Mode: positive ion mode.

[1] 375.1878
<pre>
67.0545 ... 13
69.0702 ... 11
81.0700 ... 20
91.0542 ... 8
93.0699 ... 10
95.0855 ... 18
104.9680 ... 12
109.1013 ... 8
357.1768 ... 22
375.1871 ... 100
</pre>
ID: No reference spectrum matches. Formula candidates: C15H27N4O7+ 0.09. Neutral losses: H2O to 357.1768. Small ions: 109.1013 C8H13+, 95.0855 C7H11+, 93.0699 C7H9+, 91.0542 C7H7+, 81.0700 C6H9+, 69.0702 C5H9+, 67.0545 C5H7+. It comes off at 199 s.

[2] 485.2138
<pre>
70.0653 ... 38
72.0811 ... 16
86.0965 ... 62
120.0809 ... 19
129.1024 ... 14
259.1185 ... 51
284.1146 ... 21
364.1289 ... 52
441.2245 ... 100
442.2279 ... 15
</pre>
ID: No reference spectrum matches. Formula candidates: C23H29N6O6+ 0.08. Neutral losses: CO2 to 441.2245. Small ions: 129.1024 C6H13N2O+, 120.0809 C8H10N+, 86.0965 C5H12N+, 72.0811 C4H10N+, 70.0653 C4H8N+. It comes off at 123 s.

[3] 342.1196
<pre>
67.0546 ... 8 <C5H7+>
79.0543 ... 7 <C6H7+>
81.0700 ... 7 <C6H9+>
91.0542 ... 8 <C7H7+>
93.0698 ... 6 <C7H9+>
135.0440 ... 7 <C8H7O2+>
135.0663 ... 12 <C6H7N4+>
220.0829 ... 90 <C9H10N5O2+>
257.1030 ... 9 <C13H13N4O2+ (C3H3NO2 lost)>
342.1194 ... 100 <C16H16N5O4+ (precursor)>
</pre>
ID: Ion C16H16N5O4+, likely [M+H]+ of C16H15N5O4; structure open. Confidence 0.87. It comes off at 204 s.
Candidates for C16H15N5O4 [M+H]+, with the chance of each: clathridine A, CN1C(=O)N=C(Nc2nc(Cc3ccc4c(c3)OCO4)cn2C)C1=O 25%; CNC1=NC(=Nc2nc(Cc3ccc4c(c3)OCO4)cn2C)C(=O)O1 20%; other 55%

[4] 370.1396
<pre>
60.0559 ... 3
81.0699 ... 3
89.0597 ... 6
91.0541 ... 3
133.0858 ... 4
135.0440 ... 100 <C8H7O2+>
136.0472 ... 4
247.1267 ... 3
352.1293 ... 4
370.1394 ... 92 <C19H20N3O5+ (precursor)>
</pre>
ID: Tentative composition C19H20N3O5+. Confidence 0.76. It comes off at 154 s.

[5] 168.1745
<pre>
67.0545 ... 30 <C5H7+>
69.0701 ... 18 <C5H9+ (C6H13N lost)>
81.0699 ... 38 <C6H9+ (C5H13N lost)>
83.0856 ... 13 <C6H11+ (C5H11N lost)>
84.9597 ... 61
89.0597 ... 13
95.0855 ... 58 <C7H11+ (C4H11N lost)>
102.9701 ... 13
109.1012 ... 21 <C8H13+ (C3H9N lost)>
168.1746 ... 100 <C11H22N+ (precursor)>
</pre>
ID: Composition C11H22N+; not identified further. Confidence 1.00. It comes off at 122 s.

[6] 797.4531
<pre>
70.0654 ... 69 <C4H8N+>
72.0810 ... 59 <C4H10N+>
86.0966 ... 38 <C5H12N+>
130.0497 ... 10 <C5H8NO3+>
147.0766 ... 26 <C5H11N2O3+>
212.1028 ... 100 <C9H14N3O3+>
214.1188 ... 24 <C9H16N3O3+>
260.1612 ... 20
325.1877 ... 26
471.2548 ... 55
</pre>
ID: Ion C35H61N10O11+, likely [M+H]+ of C35H60N10O11; structure open. Class: Polypeptides. Confidence 0.75. It comes off at 129 s.

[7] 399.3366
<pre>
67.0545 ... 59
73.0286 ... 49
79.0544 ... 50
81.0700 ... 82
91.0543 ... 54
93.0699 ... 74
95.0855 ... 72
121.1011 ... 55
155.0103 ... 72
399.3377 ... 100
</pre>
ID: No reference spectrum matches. Formula: undetermined. Small ions: 121.1011 C9H13+, 95.0855 C7H11+, 93.0699 C7H9+, 91.0543 C7H7+, 81.0700 C6H9+, 79.0544 C6H7+, 73.0286 C3H5O2+, 67.0545 C5H7+. It comes off at 221 s.

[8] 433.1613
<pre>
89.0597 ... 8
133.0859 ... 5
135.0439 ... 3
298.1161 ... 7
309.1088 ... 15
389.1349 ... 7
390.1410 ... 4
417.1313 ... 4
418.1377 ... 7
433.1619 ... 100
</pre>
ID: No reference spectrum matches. Formula: undetermined. Small ions: 133.0859 C6H13O3+, 89.0597 C4H9O2+. It comes off at 163 s.

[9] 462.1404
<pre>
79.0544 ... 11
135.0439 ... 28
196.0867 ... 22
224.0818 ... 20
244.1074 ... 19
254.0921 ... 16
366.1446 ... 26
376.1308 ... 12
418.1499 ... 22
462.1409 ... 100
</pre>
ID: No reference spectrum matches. Formula: undetermined. Neutral losses: CO2 to 418.1499. Small ions: 79.0544 C6H7+. It comes off at 154 s.

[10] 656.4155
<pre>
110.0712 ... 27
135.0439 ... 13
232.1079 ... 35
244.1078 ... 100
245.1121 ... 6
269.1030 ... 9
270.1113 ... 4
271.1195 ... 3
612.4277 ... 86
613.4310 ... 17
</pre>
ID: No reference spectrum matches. Formula: undetermined. Neutral losses: CO2 to 612.4277. Small ions: 110.0712 C5H8N3+. It comes off at 226 s.

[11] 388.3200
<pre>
57.0339 ... 42 <C3H5O+>
67.0545 ... 66 <C5H7+>
79.0544 ... 42 <C6H7+>
81.0700 ... 88 <C6H9+>
89.0597 ... 100
91.0542 ... 48 <C7H7+>
93.0699 ... 49 <C7H9+>
95.0855 ... 68 <C7H11+>
103.0389 ... 82
133.0859 ... 68
</pre>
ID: Tentative composition C25H42NO2+. Confidence 0.65. It comes off at 234 s.

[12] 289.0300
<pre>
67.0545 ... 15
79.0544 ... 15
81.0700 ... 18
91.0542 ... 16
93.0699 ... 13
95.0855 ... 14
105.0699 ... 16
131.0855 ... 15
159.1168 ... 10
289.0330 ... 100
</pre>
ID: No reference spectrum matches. Formula: undetermined. Small ions: 105.0699 C8H9+, 91.0542 C7H7+, 81.0700 C6H9+, 79.0544 C6H7+, 67.0545 C5H7+. It comes off at 145 s.

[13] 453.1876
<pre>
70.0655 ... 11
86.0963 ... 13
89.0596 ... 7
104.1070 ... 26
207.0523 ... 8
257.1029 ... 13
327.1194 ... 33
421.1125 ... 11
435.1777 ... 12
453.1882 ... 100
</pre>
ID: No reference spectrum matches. Formula candidates: C21H29N2O9+ 0.08. Neutral losses: H2O to 435.1777. Small ions: 104.1070 C5H14NO+, 89.0596 C4H9O2+, 86.0963 C5H12N+, 70.0655 C4H8N+. It comes off at 138 s.

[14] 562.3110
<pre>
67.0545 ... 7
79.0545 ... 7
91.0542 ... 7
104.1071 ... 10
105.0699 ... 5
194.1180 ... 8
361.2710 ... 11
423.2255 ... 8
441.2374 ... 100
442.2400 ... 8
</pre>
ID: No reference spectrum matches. Formula candidates: C29H44N3O8+ 0.72. If right, neutral C29H43N3O8, [M+H]+. Assuming C29H44N3O8+: fragment formulas: 441.2374 C25H33N2O5+, 361.2710 C18H37N2O5+, 194.1180 C11H16NO2+, 105.0699 C8H9+, 104.1071 C5H14NO+, 91.0542 C7H7+, 79.0545 C6H7+, 67.0545 C5H7+. It comes off at 208 s.

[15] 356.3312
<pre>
67.0546 ... 89 <C5H7+>
79.0544 ... 75 <C6H7+>
81.0700 ... 100 <C6H9+>
91.0542 ... 79 <C7H7+>
93.0699 ... 80 <C7H9+>
95.0855 ... 74 <C7H11+>
105.0699 ... 63 <C8H9+>
131.0855 ... 70 <C10H11+>
145.1012 ... 49 <C11H13+>
356.3312 ... 90 <C25H42N+ (precursor)>
</pre>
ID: Tentative composition C25H42N+. Confidence 0.71. It comes off at 192 s.

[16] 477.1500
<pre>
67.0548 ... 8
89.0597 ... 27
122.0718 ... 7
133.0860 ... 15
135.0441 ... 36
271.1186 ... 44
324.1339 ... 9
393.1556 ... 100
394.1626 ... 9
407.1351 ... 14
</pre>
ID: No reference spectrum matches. Formula: undetermined. Small ions: 133.0860 C6H13O3+, 89.0597 C4H9O2+, 67.0548 C5H7+. It comes off at 159 s.

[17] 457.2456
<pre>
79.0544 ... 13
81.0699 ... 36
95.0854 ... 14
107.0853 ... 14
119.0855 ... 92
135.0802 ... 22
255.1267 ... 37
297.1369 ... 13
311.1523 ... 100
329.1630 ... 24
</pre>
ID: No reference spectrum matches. Formula candidates: C22H38N2O6P+ 0.10. Small ions: 135.0802 C9H11O+, 119.0855 C9H11+, 107.0853 C8H11+, 95.0854 C7H11+, 81.0699 C6H9+, 79.0544 C6H7+. It comes off at 232 s.

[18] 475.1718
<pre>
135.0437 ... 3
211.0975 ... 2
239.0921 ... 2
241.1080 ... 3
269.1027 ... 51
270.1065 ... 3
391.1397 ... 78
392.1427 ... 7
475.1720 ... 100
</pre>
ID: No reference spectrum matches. Formula: undetermined. It comes off at 175 s.

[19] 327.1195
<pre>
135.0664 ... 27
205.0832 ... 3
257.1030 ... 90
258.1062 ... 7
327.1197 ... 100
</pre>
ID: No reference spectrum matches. Formula candidates: C15H15N6O3+ 0.10. Small ions: 135.0664 C6H7N4+. It comes off at 127 s.

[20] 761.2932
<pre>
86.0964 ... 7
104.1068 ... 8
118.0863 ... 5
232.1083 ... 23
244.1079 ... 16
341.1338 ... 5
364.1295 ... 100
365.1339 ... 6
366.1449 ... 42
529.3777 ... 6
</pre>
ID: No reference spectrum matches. Formula: undetermined. Small ions: 104.1068 C5H14NO+, 86.0964 C5H12N+. It comes off at 173 s.

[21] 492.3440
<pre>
67.0544 ... 3
73.0285 ... 3
86.0963 ... 3
98.0964 ... 28 <C6H12N+>
104.1069 ... 79 <C5H14NO+>
116.1069 ... 100 <C6H14NO+>
117.1104 ... 3
132.1019 ... 17 <C6H14NO2+>
196.0734 ... 7 <C6H15NO4P+>
492.3370 ... 4
</pre>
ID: A weak lead: LPC O-17:2, C25H50NO6P, [M+H]+. Confidence 0.51. It comes off at 247 s.

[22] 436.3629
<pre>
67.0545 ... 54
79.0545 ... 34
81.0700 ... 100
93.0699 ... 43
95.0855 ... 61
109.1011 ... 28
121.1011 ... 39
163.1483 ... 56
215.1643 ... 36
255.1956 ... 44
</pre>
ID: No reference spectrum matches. Formula candidates: C23H50NO6+ 0.78. Assuming C23H50NO6+: main product ions: 215.1643 C12H23O3+, 163.1483 C12H19+, 121.1011 C9H13+, 109.1011 C8H13+, 95.0855 C7H11+, 93.0699 C7H9+, 81.0700 C6H9+, 79.0545 C6H7+, 67.0545 C5H7+. It comes off at 182 s.

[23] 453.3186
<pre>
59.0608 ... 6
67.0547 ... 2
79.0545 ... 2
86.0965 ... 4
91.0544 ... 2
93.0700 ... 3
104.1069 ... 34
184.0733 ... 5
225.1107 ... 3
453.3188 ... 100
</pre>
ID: Tentative composition C22H47NO6P+. The selected precursor is its M+1 isotope peak. Confidence 0.51. It comes off at 237 s.

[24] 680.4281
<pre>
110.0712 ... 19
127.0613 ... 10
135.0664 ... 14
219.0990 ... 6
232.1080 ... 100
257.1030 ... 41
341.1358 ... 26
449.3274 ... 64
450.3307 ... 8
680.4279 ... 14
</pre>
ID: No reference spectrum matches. Formula: undetermined. Small ions: 135.0664 C6H7N4+, 110.0712 C5H8N3+. It comes off at 214 s.

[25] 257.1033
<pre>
67.0547 ... 6 <C5H7+>
79.0543 ... 4
81.0699 ... 5 <C6H9+>
89.0598 ... 11
91.0542 ... 3
95.0854 ... 6
133.0856 ... 6
135.0665 ... 100 <C6H7N4+>
239.1489 ... 5
257.1031 ... 49 <C13H13N4O2+ (precursor)>
</pre>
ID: Tentative composition C13H13N4O2+. May be an in-source fragment. Confidence 0.74. It comes off at 131 s.

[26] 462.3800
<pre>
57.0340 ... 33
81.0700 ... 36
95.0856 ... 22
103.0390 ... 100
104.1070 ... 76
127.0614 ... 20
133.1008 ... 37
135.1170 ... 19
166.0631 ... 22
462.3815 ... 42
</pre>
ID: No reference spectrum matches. Formula candidates: C25H52NO6+ 0.11. Small ions: 135.1170 C10H15+, 133.1008 C10H13+, 104.1070 C5H14NO+, 103.0390 C4H7O3+, 95.0856 C7H11+, 81.0700 C6H9+, 57.0340 C3H5O+. It comes off at 262 s.

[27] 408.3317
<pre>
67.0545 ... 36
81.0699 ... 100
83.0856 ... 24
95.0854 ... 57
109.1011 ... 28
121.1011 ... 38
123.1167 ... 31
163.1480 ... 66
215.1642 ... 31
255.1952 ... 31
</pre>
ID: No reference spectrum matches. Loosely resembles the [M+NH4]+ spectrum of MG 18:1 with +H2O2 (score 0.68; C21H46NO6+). Formula candidates: C21H46NO6+ 0.65. If right, neutral C21H42O6, [M+NH4]+. Assuming C21H46NO6+: fragment formulas: 215.1642 C12H23O3+, 163.1480 C12H19+, 123.1167 C9H15+, 121.1011 C9H13+, 109.1011 C8H13+, 95.0854 C7H11+, 83.0856 C6H11+, 81.0699 C6H9+, 67.0545 C5H7+. It comes off at 181 s.

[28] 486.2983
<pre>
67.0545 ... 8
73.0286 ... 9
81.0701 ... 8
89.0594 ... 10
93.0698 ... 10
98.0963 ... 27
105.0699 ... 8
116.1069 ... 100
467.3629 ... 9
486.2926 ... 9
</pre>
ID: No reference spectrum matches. Formula candidates: C25H45NO6P+ 0.15. Small ions: 116.1069 C6H14NO+, 105.0699 C8H9+, 98.0963 C6H12N+, 93.0698 C7H9+, 89.0594 C4H9O2+, 81.0701 C6H9+, 73.0286 C3H5O2+, 67.0545 C5H7+. It comes off at 218 s.

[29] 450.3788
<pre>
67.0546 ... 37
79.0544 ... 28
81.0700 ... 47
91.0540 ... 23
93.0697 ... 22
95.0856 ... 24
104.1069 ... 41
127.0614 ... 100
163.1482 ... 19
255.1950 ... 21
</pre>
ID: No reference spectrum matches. Formula: undetermined. Small ions: 163.1482 C12H19+, 104.1069 C5H14NO+, 95.0856 C7H11+, 93.0697 C7H9+, 91.0540 C7H7+, 81.0700 C6H9+, 79.0544 C6H7+, 67.0546 C5H7+. It comes off at 203 s.

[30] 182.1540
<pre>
67.0545 ... 41 <C5H7+>
79.0544 ... 33 <C6H7+>
81.0700 ... 33 <C6H9+>
91.0542 ... 85 <C7H7+ (C4H13NO lost)>
93.0699 ... 42 <C7H9+ (C4H11NO lost)>
105.0699 ... 63 <C8H9+ (C3H11NO lost)>
113.9637 ... 100
119.0855 ... 36 <C9H11+ (C2H9NO lost)>
131.9742 ... 41
159.9691 ... 21
</pre>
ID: Composition C11H20NO+; not identified further. Confidence 1.00. It comes off at 108 s.

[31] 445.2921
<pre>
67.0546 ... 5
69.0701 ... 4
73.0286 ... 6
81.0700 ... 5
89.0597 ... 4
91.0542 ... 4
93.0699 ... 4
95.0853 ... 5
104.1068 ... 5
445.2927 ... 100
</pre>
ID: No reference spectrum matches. Formula: undetermined. Small ions: 104.1068 C5H14NO+, 95.0853 C7H11+, 93.0699 C7H9+, 91.0542 C7H7+, 89.0597 C4H9O2+, 81.0700 C6H9+, 73.0286 C3H5O2+, 69.0701 C5H9+, 67.0546 C5H7+. It comes off at 250 s.

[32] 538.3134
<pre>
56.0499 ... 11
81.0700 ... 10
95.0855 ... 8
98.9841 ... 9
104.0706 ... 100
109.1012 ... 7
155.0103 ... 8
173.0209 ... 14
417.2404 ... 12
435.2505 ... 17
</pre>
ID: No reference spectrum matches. Formula candidates: C25H49NO9P+ 0.65. If right, neutral C25H48NO9P, [M+H]+. Assuming C25H49NO9P+: peaks explained: 435.2505 C21H40O7P+, 417.2404 C21H38O6P+, 173.0209 C3H10O6P+, 155.0103 C3H8O5P+, 109.1012 C8H13+, 104.0706 C4H10NO2+, 98.9841 H4O4P+, 95.0855 C7H11+, 81.0700 C6H9+, 56.0499 C3H6N+. It comes off at 211 s.

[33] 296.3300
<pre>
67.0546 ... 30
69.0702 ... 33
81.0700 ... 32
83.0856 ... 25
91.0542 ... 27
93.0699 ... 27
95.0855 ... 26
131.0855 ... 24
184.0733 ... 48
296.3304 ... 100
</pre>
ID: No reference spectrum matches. Formula: undetermined. Small ions: 95.0855 C7H11+, 93.0699 C7H9+, 91.0542 C7H7+, 83.0856 C6H11+, 81.0700 C6H9+, 69.0702 C5H9+, 67.0546 C5H7+. It comes off at 190 s.

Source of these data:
Source given for the study: environmental samples
MS platform: Q Exactive
Study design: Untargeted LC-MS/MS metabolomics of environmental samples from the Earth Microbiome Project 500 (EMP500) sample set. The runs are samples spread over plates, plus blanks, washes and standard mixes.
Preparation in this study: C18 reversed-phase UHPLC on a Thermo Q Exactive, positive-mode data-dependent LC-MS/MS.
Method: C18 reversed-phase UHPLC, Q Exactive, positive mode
Project: EMP 500 Metabolomics
